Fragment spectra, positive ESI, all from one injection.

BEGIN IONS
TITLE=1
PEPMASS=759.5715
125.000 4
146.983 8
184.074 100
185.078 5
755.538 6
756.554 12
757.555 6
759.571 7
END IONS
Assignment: Likely the lipid PC 34:2 (C42H80NO8P, [M+H]+). What was isolated is the M+1 isotope of that ion. Confidence 0.74. Retention 966 s.

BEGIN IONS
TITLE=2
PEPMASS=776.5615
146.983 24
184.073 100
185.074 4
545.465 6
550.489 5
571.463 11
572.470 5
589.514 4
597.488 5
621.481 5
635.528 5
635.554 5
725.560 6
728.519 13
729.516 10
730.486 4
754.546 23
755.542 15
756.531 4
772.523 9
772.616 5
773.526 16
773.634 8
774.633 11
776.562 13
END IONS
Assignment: Ion formula probably C45H79NO7P+. Retention 971 s.
Annotated peaks: 776.562 precursor; 729.516 C44H74O6P+; 572.470 C36H62NO4+

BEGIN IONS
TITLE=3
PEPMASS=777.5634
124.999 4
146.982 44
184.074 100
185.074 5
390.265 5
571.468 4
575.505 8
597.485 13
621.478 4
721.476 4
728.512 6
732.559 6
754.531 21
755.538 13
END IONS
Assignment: Ion formula probably C45H79NO7P+. Retention 977 s.

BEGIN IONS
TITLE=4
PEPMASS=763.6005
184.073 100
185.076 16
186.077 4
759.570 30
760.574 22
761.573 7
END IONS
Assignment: Tentatively the lipid PC 34:0 (C42H84NO8P, [M+H]+). What was isolated is the M+1 isotope of that ion. Confidence 0.68. Retention 983 s.

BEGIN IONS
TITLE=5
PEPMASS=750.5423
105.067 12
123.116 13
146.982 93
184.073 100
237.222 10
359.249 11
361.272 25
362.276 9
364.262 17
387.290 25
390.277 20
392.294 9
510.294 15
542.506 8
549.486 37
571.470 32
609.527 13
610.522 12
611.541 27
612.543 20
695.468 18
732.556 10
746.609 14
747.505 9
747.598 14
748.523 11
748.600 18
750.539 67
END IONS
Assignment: Ion formula probably C43H77NO7P+. A better scan would help confirm this. Confidence 0.61. Retention 983 s.
Annotated peaks: 750.539 precursor; 611.541 C41H71O3+; 609.527 C41H69O3+; 571.470 C37H63O4+; 549.486 C35H65O4+; 510.294 C27H45NO6P+; 387.290 C25H39O3+; 361.272 C23H37O3+; 237.222 C16H29O+; 123.116 C9H15+

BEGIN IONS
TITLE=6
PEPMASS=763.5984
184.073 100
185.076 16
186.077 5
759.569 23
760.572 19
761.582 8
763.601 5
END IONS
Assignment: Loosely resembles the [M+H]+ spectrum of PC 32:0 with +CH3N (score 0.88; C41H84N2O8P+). Retention 981 s.

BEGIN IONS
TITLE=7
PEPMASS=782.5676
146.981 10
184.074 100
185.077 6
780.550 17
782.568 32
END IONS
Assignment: Ion formula probably C44H81NO8P+. Confidence 0.70. Retention 982 s.

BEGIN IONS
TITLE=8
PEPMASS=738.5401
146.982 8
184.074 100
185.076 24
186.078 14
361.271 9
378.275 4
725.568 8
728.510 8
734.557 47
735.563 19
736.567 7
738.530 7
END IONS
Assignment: Ion formula probably C42H77NO7P+. Retention 983 s.

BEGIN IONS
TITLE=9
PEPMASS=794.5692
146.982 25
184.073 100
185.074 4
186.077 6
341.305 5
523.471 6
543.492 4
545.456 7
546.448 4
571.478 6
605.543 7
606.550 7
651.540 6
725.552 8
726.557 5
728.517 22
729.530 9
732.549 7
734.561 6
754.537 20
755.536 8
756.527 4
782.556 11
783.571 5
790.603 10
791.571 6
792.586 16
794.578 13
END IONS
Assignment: C45H81NO8P+; most likely C45H80NO8P as [M+H]+. No structure assigned. Confidence 0.74. Retention 970 s.
Annotated peaks: 794.578 precursor; 754.537 C42H77NO8P+; 728.517 C40H75NO8P+; 725.552 C42H78O7P+; 651.540 C43H71O4+; 545.456 C35H61O4+; 543.492 C33H68O3P+; 523.471 C33H63O4+; 341.305 C21H41O3+

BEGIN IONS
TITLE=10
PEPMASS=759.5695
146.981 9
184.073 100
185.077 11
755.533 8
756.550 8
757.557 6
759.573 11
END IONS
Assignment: Likely the lipid PC 34:2 (C42H80NO8P, [M+H]+). What was isolated is the M+1 isotope of that ion. Confidence 0.81. Retention 968 s.

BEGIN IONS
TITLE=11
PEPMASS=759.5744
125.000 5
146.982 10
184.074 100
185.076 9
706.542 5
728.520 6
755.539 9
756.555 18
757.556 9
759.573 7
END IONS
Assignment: Likely the lipid PC 34:2 (C42H80NO8P, [M+H]+). What was isolated is the M+1 isotope of that ion. Confidence 0.80. Retention 965 s.

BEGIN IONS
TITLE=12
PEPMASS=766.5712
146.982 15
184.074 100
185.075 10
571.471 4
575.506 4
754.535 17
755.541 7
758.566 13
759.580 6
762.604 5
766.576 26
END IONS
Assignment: Ion formula probably C44H81NO7P+. A better scan would help confirm this. Confidence 0.79. Retention 983 s.
Annotated peaks: 766.576 precursor; 575.506 C37H67O4+; 571.471 C37H63O4+

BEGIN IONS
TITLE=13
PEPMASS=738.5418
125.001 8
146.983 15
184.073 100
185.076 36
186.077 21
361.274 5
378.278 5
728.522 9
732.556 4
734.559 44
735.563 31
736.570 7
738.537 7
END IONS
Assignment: Ion formula probably C42H77NO7P+. Retention 980 s.

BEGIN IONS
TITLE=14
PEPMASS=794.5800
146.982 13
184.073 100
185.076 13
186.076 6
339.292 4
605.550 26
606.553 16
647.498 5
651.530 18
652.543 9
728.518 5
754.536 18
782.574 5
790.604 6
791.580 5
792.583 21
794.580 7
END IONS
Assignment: Tentatively the lipid PC 34:1;O2 (C42H82NO10P, [M+H]+). What was isolated is the M+2 isotope of that ion. Confidence 0.53. Retention 977 s.

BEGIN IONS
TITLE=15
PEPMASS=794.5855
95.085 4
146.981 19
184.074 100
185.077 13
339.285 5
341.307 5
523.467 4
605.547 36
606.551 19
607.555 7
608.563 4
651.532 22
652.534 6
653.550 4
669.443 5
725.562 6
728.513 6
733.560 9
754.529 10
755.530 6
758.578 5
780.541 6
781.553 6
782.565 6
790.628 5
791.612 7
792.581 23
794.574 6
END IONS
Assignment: Tentatively the lipid PC 34:1;O2 (C42H82NO10P, [M+H]+). What was isolated is the M+2 isotope of that ion. Confidence 0.54. Retention 978 s.

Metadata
Organism or sample type: Homo sapiens
Acquired on: maXis
Sample: extract: ethyl acetate:methanol:water 2:2:1; clinical group: cystic fibrosis; material: lung tissue
Title: Cystic Fibrosis Human lung tissue
